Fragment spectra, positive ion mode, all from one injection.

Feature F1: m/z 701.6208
DOMINANT (>70%) at m/z 384.326 [C26H42NO+].
MAJOR (30-70%) at m/z 401.351 / 665.596 [C44H77N2O2+ (loss of 2 H2O)].
MINOR (10-30%) at m/z 385.328 / 699.475 / 698.466 / 699.980 / 666.595 / 355.297 [C20H39N2O3+].
TRACE (<10%) at m/z 698.967 / 667.607 / 402.352 / 403.356 / 603.533 [C39H71O4+ (loss of C5H10N2)] / 386.328 / 356.302.
What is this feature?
Tentative composition C44H81N2O4+. Likely class: Fatty Acyls. Estimated probability 0.67. Elutes at 578 s.
Chance of each structure for C44H80N2O4 [M+H]+: CCCCCCC(O)CCCCCCCCCCC(=O)NCc1cccc(CNC(=O)CCCCCCCCCCC(O)CCCCCC)c1, p=0.28 | CCCCCCC(O)CCCCCCCCCCC(=O)NCc1ccc(CNC(=O)CCCCCCCCCCC(O)CCCCCC)cc1, p=0.17 | CCCCCCCC(O)CCCCCCCCCC(=O)NCc1cccc(CNC(=O)CCCCCCCCCC(O)CCCCCCC)c1, p=0.03 | other, p=0.52

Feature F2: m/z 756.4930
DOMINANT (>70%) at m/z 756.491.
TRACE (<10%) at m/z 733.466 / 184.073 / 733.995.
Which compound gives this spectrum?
Tentative composition C44H71NO7P+. A better scan would help confirm this. Elutes at 617 s.

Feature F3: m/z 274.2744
DOMINANT (>70%) at m/z 274.274 [precursor].
MINOR (10-30%) at m/z 256.264 [C16H34NO+ (loss of H2O)].
TRACE (<10%) at m/z 106.085 [C4H12NO2+ (loss of C12H24)] / 149.013.
What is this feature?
Composition C16H36NO2+; not identified further. Estimated probability 1.00. Elutes at 344 s.
Chance of each structure: Palmitic acid, CCCCCCCCCCCCCCCC(=O)O as [M+NH4]+, p=0.30 | Lauryldiethanolamine, CCCCCCCCCCCCN(CCO)CCO as [M+H]+, p=0.07 | other, p=0.63

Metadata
Acquired on: maXis
Run type: blank
Method: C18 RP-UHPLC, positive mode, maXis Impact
Project: GFOP - Food - Plate12 fruit vegetable
